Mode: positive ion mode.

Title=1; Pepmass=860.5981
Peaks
184.073; 10 [C5H15NO4P+]
361.271; 1
385.272; 1
506.357; 11
824.578; 3 [C46H83NO9P+ (2 H2O lost)]
842.589; 11 [C46H85NO10P+ (H2O lost)]
843.509; 1
857.832; 1
860.596; 100 [C46H87NO11P+ (precursor)]
//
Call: Tentative composition C46H87NO11P+. (p = 0.80). Retention time: 275 s.
Candidates for C46H87NO11P [M+H]+, with the chance of each: CCCCCCCCCCCCCCCCCC(=O)OCC(COP(=O)(O)OCC[N+](C)(C)C)OC(=O)CCCCCCC1C(O)CC(=O)C1C=CC(O)CCCCC 9%; CCCCCCCCCCCCCCCCCC(=O)OC(COC(=O)CCCCCCC1C(O)CC(=O)C1C=CC(O)CCCCC)COP(=O)(O)OCC[N+](C)(C)C 4%; none of these 87%

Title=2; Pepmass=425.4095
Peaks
70.067; 3
88.077; 100 [C4H10NO+]
141.138; 2
142.124; 6
159.149; 1
184.073; 2
309.329; 5 [C20H41N2+]
310.308; 7
327.338; 5 [C20H43N2O+ (C6H10O lost)]
425.410; 55 [C26H53N2O2+ (precursor)]
//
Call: C26H53N2O2+; most likely C26H52N2O2 as [M+H]+. No structure assigned. This scan alone may not settle the call. (p = 0.73). Retention time: 276 s.
Candidates for C26H52N2O2 [M+H]+, with the chance of each: CCCCCCCCCCCCCCCC(=O)NCCNC(=O)CCCCCCC (in silico) 14%; none of these 86%

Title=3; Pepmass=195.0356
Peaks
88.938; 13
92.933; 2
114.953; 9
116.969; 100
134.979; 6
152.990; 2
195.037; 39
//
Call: Reads as inorganic or metal-containing ion. (p = 0.80). Retention time: 288 s.

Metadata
Sample origin: Homo sapiens
Strain: HepG2
Material: cultured liver cells
Method: positive mode QTOF
Title: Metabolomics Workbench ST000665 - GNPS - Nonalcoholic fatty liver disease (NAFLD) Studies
